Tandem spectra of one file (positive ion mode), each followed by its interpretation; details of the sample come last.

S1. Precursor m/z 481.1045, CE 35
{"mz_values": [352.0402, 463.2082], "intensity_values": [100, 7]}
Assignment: Tentative formulas, best first: C22H22N2NaO7S+, score 0.14. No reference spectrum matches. The spectrum may be mixed. Retention time: 1554 s.

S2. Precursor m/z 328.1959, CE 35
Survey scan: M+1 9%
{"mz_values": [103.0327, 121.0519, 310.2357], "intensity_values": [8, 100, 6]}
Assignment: Tentative formulas, best first: C13H30NO8+, score 0.22. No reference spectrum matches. Retention time: 1590 s.

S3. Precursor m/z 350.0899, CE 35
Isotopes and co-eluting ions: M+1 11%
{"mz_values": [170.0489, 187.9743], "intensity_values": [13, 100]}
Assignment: Tentative formulas, best first: C15H17N3O5P+, score 0.27. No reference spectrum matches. Retention time: 1636 s.

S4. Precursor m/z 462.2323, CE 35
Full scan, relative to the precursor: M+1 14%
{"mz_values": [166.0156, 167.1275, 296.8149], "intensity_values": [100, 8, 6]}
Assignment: Formula: undetermined. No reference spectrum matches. Retention time: 1713 s.

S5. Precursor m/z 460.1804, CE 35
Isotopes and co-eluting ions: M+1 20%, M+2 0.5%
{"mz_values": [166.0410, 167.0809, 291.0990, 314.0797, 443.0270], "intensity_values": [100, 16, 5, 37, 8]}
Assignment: Formula: undetermined. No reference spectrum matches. Retention time: 1721 s.

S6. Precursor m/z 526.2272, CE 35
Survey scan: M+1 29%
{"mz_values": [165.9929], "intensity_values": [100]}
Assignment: Formula: undetermined. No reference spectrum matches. Retention time: 1746 s.

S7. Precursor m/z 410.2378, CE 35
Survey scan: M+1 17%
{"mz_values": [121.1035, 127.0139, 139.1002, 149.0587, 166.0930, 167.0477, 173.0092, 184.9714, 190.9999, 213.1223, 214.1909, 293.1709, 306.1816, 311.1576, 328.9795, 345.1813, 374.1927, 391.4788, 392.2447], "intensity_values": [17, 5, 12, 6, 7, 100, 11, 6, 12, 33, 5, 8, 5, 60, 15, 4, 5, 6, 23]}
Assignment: Tentative formulas, best first: C19H35ClF2N3O2+, score 0.18. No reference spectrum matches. Retention time: 1776 s.

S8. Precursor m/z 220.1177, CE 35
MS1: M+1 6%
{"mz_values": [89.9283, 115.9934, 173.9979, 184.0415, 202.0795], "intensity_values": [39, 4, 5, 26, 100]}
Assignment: Tentative composition C9H18NO5+. A better scan would help confirm this. Some main peaks are unassigned, so the spectrum may be mixed. Retention time: 1780 s.

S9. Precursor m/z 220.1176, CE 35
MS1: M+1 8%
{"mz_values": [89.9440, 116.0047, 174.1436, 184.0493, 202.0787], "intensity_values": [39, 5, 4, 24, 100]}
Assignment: Tentative composition C9H18NO5+. A better scan would help confirm this. Some main peaks are unassigned, so the spectrum may be mixed. Retention time: 1781 s.

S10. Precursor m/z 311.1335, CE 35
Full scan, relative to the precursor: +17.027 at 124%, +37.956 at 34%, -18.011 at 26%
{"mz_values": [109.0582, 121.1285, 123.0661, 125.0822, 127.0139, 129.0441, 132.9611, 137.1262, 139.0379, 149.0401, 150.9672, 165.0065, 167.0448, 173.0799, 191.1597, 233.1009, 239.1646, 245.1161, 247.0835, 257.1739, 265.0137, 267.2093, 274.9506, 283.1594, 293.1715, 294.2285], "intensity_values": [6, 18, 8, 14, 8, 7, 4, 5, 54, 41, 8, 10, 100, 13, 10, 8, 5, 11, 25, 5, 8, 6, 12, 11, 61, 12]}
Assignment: Small ions: 129.0441 C8H5N2+, 125.0822 C5H9N4+. Formula: undetermined. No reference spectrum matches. Retention time: 1787 s.

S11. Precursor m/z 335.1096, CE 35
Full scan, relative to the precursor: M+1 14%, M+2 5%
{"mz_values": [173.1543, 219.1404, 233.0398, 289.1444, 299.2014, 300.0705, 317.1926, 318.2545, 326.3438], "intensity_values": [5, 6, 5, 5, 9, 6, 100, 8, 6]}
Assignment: Tentative composition C12H24KO8+. This ion alone may not settle the call. Some main peaks are unassigned, so the spectrum may be mixed. Retention time: 1862 s.

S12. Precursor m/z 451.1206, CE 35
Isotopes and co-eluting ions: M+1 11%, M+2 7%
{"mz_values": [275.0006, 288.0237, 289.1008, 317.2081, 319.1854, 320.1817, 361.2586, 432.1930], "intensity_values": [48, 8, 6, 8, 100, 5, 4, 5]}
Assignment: Tentative formulas, best first: C26H24FO2S2+, score 0.13. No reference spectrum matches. Retention time: 1862 s.

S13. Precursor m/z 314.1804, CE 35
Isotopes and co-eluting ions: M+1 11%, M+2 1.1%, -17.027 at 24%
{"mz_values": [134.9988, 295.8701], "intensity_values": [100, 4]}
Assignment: Tentative composition C12H28NO8+. This ion alone may not settle the call. Some main peaks are unassigned, so the spectrum may be mixed. Retention time: 1863 s.

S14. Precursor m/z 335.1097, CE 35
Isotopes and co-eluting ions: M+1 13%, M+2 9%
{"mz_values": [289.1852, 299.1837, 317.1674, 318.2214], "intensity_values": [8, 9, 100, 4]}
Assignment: Tentative composition C12H24KO8+. This ion alone may not settle the call. Some main peaks are unassigned, so the spectrum may be mixed. Retention time: 1863 s.

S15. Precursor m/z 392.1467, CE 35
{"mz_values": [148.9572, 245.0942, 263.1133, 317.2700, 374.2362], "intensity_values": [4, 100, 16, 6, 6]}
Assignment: Tentative formulas, best first: C21H23NNaO5+, score 0.09. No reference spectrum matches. Retention time: 1895 s.

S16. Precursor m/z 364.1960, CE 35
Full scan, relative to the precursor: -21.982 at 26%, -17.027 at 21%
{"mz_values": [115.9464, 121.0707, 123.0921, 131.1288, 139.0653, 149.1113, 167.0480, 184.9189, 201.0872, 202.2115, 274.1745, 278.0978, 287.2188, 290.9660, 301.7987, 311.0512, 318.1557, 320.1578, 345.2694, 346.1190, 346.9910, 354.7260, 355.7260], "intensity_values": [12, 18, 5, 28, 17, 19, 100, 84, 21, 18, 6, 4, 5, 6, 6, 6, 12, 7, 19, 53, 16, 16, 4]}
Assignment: Small ions: 131.1288 C5H15N4+, 123.0921 C7H11N2+. Formula: undetermined. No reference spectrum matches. Retention time: 1902 s.

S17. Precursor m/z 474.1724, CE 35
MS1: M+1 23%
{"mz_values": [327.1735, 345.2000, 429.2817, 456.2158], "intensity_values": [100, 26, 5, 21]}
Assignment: Tentative formulas, best first: C26H27F3NO2S+, score 0.29. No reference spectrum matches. Retention time: 1904 s.

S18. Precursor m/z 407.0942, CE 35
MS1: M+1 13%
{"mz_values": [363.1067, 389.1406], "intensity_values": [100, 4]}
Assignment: Tentative formulas, best first: C12H24O13P+, score 0.44; C17H20NaO10+, score 0.13. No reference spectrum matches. Retention time: 1908 s.

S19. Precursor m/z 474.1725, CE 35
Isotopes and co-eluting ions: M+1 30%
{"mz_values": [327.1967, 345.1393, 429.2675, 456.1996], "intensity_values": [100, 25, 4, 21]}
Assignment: Tentative formulas, best first: C22H29NNaO9+, score 0.30. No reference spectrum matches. Retention time: 1909 s.

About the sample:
Listed for the study as a whole: Petroselinum crispum, blank sample
Acquired on: LTQ-FT (Thermo Fisher Scientific)
This injection: tissue: shoot; organism: Petroselinum crispum; treatment: cultivation shelf grown; cultivar: Paramount
Study: LC-MS analysis of parsley
Accession: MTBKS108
